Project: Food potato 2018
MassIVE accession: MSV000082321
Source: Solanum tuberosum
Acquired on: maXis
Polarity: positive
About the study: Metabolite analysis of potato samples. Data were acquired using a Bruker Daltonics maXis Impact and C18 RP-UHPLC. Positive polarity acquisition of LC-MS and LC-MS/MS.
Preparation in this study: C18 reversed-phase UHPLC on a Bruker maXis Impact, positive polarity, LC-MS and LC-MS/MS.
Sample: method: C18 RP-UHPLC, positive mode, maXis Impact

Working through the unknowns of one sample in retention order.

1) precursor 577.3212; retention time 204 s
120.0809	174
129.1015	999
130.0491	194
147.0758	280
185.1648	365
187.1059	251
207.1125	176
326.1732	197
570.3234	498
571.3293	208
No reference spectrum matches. No formula scored well. Fragments with one fitting formula: 147.0758 C5H11N2O3+, 130.0491 C5H8NO3+, 120.0809 C8H10N+.

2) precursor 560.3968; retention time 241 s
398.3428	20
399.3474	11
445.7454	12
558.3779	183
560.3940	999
Ion formula probably C33H54NO6+. A better scan would help confirm this.

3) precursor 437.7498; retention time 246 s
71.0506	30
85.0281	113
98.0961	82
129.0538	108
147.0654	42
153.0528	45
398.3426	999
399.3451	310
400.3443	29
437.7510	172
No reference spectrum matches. No formula scored well. Fragments with one fitting formula: 98.0961 C6H12N+, 85.0281 C4H5O2+.
